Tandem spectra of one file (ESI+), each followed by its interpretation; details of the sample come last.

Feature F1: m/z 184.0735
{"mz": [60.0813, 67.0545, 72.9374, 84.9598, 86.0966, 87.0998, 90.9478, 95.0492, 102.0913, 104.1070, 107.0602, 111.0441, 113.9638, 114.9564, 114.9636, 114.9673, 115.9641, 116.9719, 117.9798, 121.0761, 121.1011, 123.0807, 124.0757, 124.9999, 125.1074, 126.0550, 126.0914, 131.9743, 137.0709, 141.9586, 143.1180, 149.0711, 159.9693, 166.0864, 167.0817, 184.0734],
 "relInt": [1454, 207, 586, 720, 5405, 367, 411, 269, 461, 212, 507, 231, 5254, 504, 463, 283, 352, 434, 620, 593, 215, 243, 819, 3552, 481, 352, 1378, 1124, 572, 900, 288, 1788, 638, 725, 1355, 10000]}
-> Ion formula C5H15NO4P+; adduct and structure open. RT = 29 s

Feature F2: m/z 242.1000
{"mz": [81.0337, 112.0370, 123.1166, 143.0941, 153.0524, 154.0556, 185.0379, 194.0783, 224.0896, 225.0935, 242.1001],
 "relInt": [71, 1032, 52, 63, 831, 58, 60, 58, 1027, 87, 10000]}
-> Likely pantothenic acid, CC(C)(CO)C(O)C(=O)NCCC(=O)O (C9H17NO5, [M+Na]+). RT = 29 s.
Possible structures for C9H17NO5 [M+Na]+ (probability): pantothenic acid, CC(C)(CO)C(O)C(=O)NCCC(=O)O 0.85; none of these 0.15
Fragment ions: 81.0337 C5H5O+; 112.0370 C3H7NNaO2+; 153.0524 C6H10NaO3+; 194.0783 C8H13NNaO3+; 224.0896 C9H15NNaO4+; 242.1001 precursor

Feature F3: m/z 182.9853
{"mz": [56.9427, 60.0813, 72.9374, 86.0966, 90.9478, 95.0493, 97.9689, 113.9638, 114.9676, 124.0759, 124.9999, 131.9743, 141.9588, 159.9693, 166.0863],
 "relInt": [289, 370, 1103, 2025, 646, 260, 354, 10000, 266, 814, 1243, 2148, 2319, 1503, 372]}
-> Likely inorganic or metal-containing ion. RT = 31 s

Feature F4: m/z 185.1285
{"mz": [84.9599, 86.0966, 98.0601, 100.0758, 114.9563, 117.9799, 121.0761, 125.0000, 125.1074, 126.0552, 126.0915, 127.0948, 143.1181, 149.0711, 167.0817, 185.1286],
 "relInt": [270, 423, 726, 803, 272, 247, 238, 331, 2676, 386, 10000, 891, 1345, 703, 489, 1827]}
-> C9H17N2O2+; most likely C9H16N2O2 as [M+H]+. No structure assigned. RT = 33 s.
Possible structures for C9H16N2O2 [M+H]+ (probability): N-[3-(2-oxopyrrolidin-1-yl)propyl]acetamide, CC(=O)NCCCN1CCCC1=O 0.44; none of these 0.56
Fragment ions: 86.0966 C5H12N+; 98.0601 C5H8NO+; 100.0758 C5H10NO+; 125.1074 C7H13N2+; 126.0915 C7H12NO+; 143.1181 C7H15N2O+; 185.1286 precursor

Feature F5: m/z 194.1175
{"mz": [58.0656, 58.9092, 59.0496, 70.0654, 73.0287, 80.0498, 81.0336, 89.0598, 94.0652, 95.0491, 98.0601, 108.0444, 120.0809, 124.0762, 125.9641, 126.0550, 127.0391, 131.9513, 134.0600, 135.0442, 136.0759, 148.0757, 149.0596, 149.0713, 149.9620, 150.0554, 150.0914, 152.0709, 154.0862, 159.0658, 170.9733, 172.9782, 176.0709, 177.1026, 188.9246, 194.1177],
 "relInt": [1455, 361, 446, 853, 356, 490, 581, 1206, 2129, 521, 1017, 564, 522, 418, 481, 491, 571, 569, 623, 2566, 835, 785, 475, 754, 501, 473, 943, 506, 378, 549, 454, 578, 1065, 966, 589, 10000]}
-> C11H16NO2+; most likely C11H15NO2 as [M+H]+. No structure assigned. RT = 34 s.
Fragment ions: 58.0656 C3H8N+; 59.0496 C3H7O+; 70.0654 C4H8N+; 73.0287 C3H5O2+; 80.0498 C5H6N+; 81.0336 C5H5O+; 94.0652 C6H8N+; 95.0491 C6H7O+; 98.0601 C5H8NO+; 108.0444 C6H6NO+; 120.0809 C8H10N+; 124.0762 C7H10NO+; 126.0550 C6H8NO2+; 134.0600 C8H8NO+; 135.0442 C8H7O2+; 136.0759 C8H10NO+; 148.0757 C9H10NO+; 149.0596 C9H9O2+; 150.0554 C8H8NO2+; 150.0914 C9H12NO+; 152.0709 C8H10NO2+; 154.0862 C8H12NO2+; 194.1177 precursor

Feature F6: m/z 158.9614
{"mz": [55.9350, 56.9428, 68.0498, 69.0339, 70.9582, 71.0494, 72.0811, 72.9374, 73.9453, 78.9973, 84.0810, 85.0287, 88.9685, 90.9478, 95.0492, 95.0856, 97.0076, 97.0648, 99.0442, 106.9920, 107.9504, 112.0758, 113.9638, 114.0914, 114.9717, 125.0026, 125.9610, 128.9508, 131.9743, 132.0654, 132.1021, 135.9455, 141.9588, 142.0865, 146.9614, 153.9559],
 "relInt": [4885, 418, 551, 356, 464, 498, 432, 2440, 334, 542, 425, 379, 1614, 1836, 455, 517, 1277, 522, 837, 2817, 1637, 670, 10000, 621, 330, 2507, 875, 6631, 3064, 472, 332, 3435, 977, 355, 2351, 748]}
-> Likely inorganic or metal-containing ion. RT = 36 s

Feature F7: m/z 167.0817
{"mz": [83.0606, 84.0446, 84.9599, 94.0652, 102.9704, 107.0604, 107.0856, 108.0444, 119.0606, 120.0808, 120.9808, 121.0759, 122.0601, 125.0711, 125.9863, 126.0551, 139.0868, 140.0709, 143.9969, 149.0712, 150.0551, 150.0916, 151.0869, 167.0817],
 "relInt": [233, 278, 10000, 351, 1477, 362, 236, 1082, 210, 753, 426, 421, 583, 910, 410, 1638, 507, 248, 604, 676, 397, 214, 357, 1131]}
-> C8H11N2O2+; most likely C8H10N2O2 as [M+H]+. No structure assigned. Some main peaks are unassigned, so the spectrum may be mixed. RT = 37 s

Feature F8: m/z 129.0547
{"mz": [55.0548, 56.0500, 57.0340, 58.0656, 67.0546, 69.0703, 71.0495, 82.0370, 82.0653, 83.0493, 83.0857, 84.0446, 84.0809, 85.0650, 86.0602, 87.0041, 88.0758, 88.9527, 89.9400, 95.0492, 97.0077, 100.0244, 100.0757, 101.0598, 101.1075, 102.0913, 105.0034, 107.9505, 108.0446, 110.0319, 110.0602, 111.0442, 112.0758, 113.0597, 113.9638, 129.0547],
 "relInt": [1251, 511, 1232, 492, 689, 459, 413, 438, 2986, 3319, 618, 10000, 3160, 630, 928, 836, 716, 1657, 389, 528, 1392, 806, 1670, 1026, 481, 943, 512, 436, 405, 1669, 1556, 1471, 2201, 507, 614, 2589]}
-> Losses from the precursor: H2O to 111.0442, CO to 101.0598, CH2O2 to 83.0493, C2H2O3 to 55.0548. Fragments with one fitting formula: 113.0597 C6H9O2+, 111.0442 C6H7O2+, 101.0598 C5H9O2+, 95.0492 C6H7O+, 85.0650 C5H9O+, 84.0446 C4H6NO+, 83.0493 C5H7O+, 67.0546 C5H7+, 57.0340 C3H5O+, 56.0500 C3H6N+, 55.0548 C4H7+. RT = 37 s

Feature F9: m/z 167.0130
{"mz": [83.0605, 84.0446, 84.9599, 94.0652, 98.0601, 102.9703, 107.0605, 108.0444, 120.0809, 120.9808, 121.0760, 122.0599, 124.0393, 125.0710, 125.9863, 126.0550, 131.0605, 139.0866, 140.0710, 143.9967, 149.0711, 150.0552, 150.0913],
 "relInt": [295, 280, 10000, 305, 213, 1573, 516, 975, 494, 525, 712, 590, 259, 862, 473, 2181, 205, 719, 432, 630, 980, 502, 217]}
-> Reads as calcium adduct ion (CaC5H7N2O2+). RT = 40 s

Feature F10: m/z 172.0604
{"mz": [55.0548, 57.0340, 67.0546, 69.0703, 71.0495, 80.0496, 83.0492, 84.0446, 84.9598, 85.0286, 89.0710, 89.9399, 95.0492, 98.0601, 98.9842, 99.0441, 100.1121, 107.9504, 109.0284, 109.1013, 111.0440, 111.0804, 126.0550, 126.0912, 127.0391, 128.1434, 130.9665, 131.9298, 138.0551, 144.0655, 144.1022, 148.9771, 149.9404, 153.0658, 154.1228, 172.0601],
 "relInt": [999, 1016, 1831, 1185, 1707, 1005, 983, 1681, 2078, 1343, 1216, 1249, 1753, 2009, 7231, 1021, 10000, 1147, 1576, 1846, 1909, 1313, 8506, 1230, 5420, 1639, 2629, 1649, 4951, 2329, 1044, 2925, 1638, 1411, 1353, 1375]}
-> Ion formula C7H10NO4+; adduct and structure open. A better scan would help confirm this. RT = 43 s

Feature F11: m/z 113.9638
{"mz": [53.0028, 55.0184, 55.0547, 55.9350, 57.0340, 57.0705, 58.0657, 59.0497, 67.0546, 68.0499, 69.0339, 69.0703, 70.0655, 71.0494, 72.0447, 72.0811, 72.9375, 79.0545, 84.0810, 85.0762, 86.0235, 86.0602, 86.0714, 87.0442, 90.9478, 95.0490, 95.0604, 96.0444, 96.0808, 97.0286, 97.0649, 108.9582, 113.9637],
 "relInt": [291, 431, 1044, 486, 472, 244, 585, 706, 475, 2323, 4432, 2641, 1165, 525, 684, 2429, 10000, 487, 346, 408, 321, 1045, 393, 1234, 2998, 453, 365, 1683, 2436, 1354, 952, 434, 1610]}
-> Reads as iron adduct ion (FeC2H4NO+). A better scan would help confirm this. RT = 45 s

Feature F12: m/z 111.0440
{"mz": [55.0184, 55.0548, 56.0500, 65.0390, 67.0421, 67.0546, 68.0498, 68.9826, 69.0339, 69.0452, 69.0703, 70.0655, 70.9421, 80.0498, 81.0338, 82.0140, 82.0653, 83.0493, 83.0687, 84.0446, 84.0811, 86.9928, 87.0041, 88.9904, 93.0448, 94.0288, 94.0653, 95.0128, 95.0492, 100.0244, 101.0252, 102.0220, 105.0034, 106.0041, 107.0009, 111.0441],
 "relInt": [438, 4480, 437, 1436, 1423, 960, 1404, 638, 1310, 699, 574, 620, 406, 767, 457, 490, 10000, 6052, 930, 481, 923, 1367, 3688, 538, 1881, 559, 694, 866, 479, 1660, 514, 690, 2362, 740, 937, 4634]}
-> C6H7O2+; most likely C6H6O2 as [M+H]+. No structure assigned. RT = 50 s

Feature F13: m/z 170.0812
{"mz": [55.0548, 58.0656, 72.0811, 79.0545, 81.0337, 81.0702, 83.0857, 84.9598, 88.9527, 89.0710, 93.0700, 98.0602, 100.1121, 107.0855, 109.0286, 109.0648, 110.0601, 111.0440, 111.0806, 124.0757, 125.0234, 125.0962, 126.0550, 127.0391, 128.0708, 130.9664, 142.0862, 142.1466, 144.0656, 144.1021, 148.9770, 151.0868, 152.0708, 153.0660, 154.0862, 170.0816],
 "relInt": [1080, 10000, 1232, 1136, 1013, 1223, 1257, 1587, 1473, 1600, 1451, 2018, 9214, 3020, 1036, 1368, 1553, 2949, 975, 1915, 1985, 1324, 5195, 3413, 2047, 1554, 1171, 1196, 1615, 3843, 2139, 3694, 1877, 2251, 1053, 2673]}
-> Tentative composition C8H12NO3+. RT = 51 s.
Fragment ions: 55.0548 C4H7+; 58.0656 C3H8N+; 72.0811 C4H10N+; 79.0545 C6H7+; 81.0337 C5H5O+; 81.0702 C6H9+; 83.0857 C6H11+; 93.0700 C7H9+; 98.0602 C5H8NO+; 109.0286 C6H5O2+; 109.0648 C7H9O+; 110.0601 C6H8NO+; 111.0440 C6H7O2+; 111.0806 C7H11O+; 124.0757 C7H10NO+; 125.0234 C6H5O3+; 126.0550 C6H8NO2+; 127.0391 C6H7O3+; 128.0708 C6H10NO2+; 142.0862 C7H12NO2+; 144.0656 C6H10NO3+; 152.0708 C8H10NO2+; 170.0816 precursor

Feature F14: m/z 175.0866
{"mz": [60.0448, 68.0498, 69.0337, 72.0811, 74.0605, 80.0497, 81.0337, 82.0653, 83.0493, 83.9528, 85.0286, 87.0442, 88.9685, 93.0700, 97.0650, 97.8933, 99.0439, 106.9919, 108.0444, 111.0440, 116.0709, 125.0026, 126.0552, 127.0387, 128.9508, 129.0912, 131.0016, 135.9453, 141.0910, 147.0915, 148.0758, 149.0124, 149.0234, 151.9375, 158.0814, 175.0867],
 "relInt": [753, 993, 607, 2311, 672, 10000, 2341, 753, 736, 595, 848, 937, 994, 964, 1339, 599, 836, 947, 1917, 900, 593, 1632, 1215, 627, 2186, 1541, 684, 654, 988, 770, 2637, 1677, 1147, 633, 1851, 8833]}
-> Tentative composition C10H11N2O+. RT = 51 s.
Fragment ions: 60.0448 C2H6NO+; 68.0498 C4H6N+; 69.0337 C4H5O+; 80.0497 C5H6N+; 81.0337 C5H5O+; 82.0653 C5H8N+; 83.0493 C5H7O+; 93.0700 C7H9+; 97.0650 C6H9O+; 108.0444 C6H6NO+; 147.0915 C9H11N2+; 148.0758 C9H10NO+; 175.0867 precursor

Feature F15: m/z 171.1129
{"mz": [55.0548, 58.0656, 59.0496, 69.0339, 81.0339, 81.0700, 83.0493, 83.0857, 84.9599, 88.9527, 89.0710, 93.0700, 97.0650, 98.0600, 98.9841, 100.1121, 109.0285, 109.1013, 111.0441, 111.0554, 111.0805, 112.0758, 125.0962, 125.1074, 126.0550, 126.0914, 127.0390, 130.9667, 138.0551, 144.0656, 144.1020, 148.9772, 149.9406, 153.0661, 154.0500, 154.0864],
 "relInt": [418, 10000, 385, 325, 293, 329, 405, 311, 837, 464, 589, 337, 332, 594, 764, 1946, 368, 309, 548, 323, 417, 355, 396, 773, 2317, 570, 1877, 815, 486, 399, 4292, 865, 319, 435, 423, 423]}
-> C8H15N2O2+; most likely C8H14N2O2 as [M+H]+. No structure assigned. RT = 52 s.
Fragment ions: 55.0548 C4H7+; 58.0656 C3H8N+; 83.0493 C5H7O+; 89.0710 C3H9N2O+; 98.0600 C5H8NO+; 100.1121 C6H14N+; 111.0441 C6H7O2+; 111.0805 C7H11O+; 125.1074 C7H13N2+; 126.0550 C6H8NO2+; 126.0914 C7H12NO+; 144.1020 C7H14NO2+; 154.0864 C8H12NO2+

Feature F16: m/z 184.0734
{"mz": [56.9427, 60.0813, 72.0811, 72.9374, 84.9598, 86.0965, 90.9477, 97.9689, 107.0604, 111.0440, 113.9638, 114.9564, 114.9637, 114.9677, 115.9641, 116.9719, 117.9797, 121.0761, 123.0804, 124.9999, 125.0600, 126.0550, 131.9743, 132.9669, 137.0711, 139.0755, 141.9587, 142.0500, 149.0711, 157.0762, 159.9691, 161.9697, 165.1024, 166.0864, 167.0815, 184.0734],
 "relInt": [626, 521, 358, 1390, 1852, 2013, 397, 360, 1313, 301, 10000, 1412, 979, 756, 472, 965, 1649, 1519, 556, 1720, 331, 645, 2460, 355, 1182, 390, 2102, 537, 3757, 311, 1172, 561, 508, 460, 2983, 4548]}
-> Ion formula C5H15NO4P+; adduct and structure open. Some main peaks are unassigned, so the spectrum may be mixed. RT = 53 s

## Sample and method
Species: Homo sapiens
MS platform: Q Exactive
Material: human milk
Keywords: Human milk, Breastmilk
